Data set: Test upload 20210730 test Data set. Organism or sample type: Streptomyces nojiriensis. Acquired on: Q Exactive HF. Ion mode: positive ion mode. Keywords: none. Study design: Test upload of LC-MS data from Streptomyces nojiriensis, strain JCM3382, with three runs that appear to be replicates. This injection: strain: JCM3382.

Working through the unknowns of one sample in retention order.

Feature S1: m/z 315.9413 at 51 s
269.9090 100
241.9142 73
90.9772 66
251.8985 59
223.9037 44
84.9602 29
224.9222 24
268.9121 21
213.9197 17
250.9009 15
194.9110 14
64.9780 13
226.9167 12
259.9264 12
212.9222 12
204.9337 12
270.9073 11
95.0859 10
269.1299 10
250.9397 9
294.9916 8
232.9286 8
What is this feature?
Likely inorganic or metal-containing ion.

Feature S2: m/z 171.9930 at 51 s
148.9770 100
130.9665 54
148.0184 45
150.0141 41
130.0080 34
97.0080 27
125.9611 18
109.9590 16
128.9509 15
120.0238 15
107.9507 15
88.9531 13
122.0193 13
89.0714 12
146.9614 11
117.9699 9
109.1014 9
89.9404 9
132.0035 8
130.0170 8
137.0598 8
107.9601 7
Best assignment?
Unknown.

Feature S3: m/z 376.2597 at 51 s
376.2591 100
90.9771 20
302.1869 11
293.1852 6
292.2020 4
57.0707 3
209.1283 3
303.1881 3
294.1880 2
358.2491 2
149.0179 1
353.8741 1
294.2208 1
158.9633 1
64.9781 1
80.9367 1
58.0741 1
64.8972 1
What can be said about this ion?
Ion formula probably C21H34N3O3+.

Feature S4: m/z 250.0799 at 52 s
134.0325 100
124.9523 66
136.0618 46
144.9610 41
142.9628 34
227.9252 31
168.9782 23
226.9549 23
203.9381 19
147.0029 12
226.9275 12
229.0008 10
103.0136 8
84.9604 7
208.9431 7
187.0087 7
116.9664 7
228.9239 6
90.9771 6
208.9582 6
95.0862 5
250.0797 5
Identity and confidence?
No confident match or formula.

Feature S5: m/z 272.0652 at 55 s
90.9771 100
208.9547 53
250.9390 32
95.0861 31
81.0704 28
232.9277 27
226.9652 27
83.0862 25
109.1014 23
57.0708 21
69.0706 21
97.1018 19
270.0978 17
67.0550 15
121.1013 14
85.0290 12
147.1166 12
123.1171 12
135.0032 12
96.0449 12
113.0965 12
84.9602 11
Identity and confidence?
By mass alone: 96.0449 C5H6NO+, 85.0290 C4H5O2+, 81.0704 C6H9+.

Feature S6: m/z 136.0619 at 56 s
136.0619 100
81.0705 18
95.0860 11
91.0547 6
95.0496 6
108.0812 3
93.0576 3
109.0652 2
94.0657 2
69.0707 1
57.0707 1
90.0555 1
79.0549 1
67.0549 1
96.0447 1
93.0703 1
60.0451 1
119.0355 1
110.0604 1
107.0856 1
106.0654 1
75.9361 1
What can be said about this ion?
Ion formula probably C5H6N5+. This spectrum alone may not be enough to confirm it.

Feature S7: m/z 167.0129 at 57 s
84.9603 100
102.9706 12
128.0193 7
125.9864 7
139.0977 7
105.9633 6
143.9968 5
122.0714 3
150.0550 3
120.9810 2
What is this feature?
Likely inorganic or metal-containing ion.

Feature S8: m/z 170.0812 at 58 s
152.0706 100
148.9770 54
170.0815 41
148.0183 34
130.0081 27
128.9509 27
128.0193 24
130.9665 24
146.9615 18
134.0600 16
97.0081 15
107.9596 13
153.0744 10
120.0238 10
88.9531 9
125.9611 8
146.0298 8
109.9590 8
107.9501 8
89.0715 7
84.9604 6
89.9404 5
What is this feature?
Likely formula C8H11NO3 ([M+H]+, ion C8H12NO3+). Some main peaks are unassigned, so the spectrum may be mixed.

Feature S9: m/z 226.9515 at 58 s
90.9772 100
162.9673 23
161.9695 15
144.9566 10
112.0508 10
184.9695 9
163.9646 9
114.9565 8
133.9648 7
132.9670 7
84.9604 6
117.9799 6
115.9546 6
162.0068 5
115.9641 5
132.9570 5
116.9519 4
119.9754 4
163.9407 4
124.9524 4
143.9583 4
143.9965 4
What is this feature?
Likely inorganic or metal-containing ion.

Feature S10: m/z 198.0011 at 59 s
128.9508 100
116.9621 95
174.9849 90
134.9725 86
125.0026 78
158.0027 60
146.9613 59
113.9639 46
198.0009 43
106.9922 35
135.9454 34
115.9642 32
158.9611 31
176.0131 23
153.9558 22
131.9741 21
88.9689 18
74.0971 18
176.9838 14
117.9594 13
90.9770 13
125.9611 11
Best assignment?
Likely inorganic or metal-containing ion.

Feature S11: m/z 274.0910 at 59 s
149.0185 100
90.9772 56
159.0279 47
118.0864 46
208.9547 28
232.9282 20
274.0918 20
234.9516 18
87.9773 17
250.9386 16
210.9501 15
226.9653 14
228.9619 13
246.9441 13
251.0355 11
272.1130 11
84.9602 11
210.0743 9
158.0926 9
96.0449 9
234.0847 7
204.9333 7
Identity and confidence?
By mass alone: 158.0926 C6H12N3O2+, 118.0864 C5H12NO2+, 96.0449 C5H6NO+.

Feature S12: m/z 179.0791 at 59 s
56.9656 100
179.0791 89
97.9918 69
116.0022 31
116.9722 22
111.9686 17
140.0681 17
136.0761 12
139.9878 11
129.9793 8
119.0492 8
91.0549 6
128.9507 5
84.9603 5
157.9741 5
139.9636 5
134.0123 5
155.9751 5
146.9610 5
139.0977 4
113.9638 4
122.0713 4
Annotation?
Not annotated.

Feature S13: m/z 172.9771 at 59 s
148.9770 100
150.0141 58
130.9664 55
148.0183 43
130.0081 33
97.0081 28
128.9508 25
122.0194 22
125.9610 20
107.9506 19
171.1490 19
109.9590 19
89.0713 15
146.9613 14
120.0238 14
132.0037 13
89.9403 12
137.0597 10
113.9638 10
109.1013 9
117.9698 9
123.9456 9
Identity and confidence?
Losses from the precursor: C2H2O to 130.9664.

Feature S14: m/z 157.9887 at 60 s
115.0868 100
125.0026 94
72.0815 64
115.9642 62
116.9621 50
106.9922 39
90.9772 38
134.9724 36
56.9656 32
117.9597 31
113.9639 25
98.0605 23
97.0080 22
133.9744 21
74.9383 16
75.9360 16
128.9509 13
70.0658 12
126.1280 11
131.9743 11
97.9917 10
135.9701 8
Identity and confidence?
Likely inorganic or metal-containing ion. A better scan would help confirm this.

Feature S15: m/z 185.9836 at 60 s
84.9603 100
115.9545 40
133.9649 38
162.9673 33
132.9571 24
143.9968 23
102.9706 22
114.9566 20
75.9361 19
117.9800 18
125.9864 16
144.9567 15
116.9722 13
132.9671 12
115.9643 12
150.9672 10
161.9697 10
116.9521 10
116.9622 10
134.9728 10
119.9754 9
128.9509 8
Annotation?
Likely inorganic or metal-containing ion.
